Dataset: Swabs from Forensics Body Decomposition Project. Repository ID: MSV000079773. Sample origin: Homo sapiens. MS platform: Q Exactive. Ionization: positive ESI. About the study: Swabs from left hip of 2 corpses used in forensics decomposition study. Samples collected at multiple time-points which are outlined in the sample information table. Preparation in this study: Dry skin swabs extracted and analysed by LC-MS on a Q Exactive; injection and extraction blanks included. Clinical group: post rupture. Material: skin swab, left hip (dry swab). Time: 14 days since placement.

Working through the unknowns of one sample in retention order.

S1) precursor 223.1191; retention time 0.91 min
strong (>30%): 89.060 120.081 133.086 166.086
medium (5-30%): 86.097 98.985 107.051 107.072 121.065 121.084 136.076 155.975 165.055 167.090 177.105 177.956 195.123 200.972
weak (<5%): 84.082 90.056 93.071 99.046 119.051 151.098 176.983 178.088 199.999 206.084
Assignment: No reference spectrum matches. Formula: undetermined. Fragments with one fitting formula: 120.081 C8H10N+, 89.060 C4H9O2+, 86.097 C5H12N+.

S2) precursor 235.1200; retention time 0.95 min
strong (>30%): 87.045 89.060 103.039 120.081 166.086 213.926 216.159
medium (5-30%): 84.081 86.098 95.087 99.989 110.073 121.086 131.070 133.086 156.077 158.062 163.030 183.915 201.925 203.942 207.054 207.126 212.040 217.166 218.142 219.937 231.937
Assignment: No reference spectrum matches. Formula: undetermined. Fragments with one fitting formula: 156.077 C6H10N3O2+, 120.081 C8H10N+, 103.039 C4H7O3+, 89.060 C4H9O2+, 87.045 C4H7O2+, 84.081 C5H10N+.

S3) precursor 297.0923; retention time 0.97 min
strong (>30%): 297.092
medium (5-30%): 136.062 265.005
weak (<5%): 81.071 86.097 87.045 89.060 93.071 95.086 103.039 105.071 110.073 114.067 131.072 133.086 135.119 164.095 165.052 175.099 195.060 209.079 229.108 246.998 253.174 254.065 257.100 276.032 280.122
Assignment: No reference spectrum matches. Formula: undetermined. Fragments with one fitting formula: 103.039 C4H7O3+, 95.086 C7H11+, 89.060 C4H9O2+, 87.045 C4H7O2+, 86.097 C5H12N+.

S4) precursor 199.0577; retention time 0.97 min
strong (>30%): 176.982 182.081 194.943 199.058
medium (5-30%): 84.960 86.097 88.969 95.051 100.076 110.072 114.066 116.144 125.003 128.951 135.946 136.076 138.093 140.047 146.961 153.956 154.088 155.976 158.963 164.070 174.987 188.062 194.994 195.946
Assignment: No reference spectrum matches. Formula: undetermined.

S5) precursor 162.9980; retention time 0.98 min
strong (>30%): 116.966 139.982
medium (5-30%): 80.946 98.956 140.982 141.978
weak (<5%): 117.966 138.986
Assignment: Reads as inorganic or metal-containing ion.

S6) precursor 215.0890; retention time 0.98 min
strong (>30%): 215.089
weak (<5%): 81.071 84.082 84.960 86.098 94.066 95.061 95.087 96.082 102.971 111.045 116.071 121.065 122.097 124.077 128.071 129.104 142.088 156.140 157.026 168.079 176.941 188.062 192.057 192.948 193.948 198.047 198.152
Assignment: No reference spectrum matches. Formula: undetermined. Fragments with one fitting formula: 122.097 C8H12N+, 95.061 C5H7N2+, 94.066 C6H8N+.

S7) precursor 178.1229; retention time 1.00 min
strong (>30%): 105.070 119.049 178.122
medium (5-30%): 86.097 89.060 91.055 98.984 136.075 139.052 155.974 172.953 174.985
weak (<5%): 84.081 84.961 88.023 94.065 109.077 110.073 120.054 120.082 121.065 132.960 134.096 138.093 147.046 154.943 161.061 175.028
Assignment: Ion C11H16NO+, likely [M+H]+ of C11H15NO; structure open.
Peak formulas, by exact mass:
- 178.122 = C11H16NO+ precursor
- 134.096 = C9H12N+ (C2H4O lost)
- 121.065 = C8H9O+ (C3H7N lost)
- 119.049 = C8H7O+ (C3H9N lost)
- 105.070 = C8H9+ (C3H7NO lost)
- 94.065 = C6H8N+ (C5H8O lost)
- 91.055 = C7H7+ (C4H9NO lost)
- 86.097 = C5H12N+ (C6H4O lost)
- 84.081 = C5H10N+ (C6H6O lost)

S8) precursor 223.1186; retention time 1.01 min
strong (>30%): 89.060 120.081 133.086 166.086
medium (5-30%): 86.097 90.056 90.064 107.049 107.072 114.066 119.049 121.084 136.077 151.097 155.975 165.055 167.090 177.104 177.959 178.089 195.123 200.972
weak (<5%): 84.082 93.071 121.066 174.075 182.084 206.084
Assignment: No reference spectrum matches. Formula: undetermined. Fragments with one fitting formula: 120.081 C8H10N+, 89.060 C4H9O2+, 86.097 C5H12N+.

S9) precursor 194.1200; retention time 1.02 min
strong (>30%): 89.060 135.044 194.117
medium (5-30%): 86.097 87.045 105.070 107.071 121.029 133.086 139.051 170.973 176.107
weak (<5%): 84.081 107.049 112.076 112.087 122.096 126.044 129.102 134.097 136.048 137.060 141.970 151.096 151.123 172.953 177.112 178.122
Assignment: Ion C11H16NO2+, likely [M+H]+ of C11H15NO2; structure open.
Peak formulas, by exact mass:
- 194.117 = C11H16NO2+ precursor
- 176.107 = C11H14NO+ (H2O lost)
- 137.060 = C8H9O2+ (C3H7N lost)
- 135.044 = C8H7O2+ (C3H9N lost)
- 134.097 = C9H12N+ (C2H4O2 lost)
- 122.096 = C8H12N+ (C3H4O2 lost)
- 121.029 = C7H5O2+ (C4H11N lost)
- 112.076 = C6H10NO+ (C5H6O lost)
- 107.049 = C7H7O+ (C4H9NO lost)
- 105.070 = C8H9+ (C3H7NO2 lost)
- 87.045 = C4H7O2+ (C7H9N lost)
- 86.097 = C5H12N+ (C6H4O2 lost)
- 84.081 = C5H10N+ (C6H6O2 lost)

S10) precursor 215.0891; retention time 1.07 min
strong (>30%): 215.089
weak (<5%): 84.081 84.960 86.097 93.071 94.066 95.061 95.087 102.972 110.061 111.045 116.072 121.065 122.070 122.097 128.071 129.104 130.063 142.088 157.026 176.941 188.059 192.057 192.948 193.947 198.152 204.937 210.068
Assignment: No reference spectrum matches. Formula: undetermined. Fragments with one fitting formula: 122.097 C8H12N+, 95.061 C5H7N2+, 94.066 C6H8N+, 84.081 C5H10N+.

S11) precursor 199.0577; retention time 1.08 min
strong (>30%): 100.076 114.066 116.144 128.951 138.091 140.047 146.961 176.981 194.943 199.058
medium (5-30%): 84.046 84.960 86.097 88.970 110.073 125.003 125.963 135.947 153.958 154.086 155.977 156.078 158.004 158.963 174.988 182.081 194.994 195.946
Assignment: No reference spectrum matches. Formula: undetermined.

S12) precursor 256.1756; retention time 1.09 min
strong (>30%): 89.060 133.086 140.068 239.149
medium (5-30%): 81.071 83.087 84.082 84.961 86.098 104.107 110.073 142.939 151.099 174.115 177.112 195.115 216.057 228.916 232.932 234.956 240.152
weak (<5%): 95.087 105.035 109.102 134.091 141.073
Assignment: [M+NH4]+ of C10H22O6; probably pentaethylene glycol, OCCOCCOCCOCCOCCO or a near isomer. Class: Organooxygen compounds.
Peak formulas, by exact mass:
- 239.149 = C10H23O6+ (NH3 lost)
- 177.112 = C8H17O4+ (C2H9NO2 lost)
- 95.087 = C7H11+ (C3H15NO6 lost)
- 89.060 = C4H9O2+ (C6H17NO4 lost)
- 83.087 = C6H11+ (C4H15NO6 lost)
Candidates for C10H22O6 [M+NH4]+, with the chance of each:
- pentaethylene glycol, OCCOCCOCCOCCOCCO 0.39
- none of these 0.61

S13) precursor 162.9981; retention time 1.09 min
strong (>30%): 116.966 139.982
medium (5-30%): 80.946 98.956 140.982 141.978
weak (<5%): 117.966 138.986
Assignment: Reads as inorganic or metal-containing ion.

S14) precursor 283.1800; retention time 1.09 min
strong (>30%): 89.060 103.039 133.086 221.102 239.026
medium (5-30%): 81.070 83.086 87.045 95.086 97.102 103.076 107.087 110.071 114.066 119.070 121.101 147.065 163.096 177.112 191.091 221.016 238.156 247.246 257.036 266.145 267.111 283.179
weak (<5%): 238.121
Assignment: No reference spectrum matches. Formula: undetermined. Fragments with one fitting formula: 121.101 C9H13+, 119.070 C5H11O3+, 103.076 C5H11O2+, 97.102 C7H13+, 95.086 C7H11+, 89.060 C4H9O2+, 83.086 C6H11+, 81.070 C6H9+.

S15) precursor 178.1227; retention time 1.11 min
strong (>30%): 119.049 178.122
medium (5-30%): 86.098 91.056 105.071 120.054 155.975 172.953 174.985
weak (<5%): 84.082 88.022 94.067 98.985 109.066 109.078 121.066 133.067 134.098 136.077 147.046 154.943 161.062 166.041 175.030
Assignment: Composition C11H16NO+; not identified further. A better scan would help confirm this.
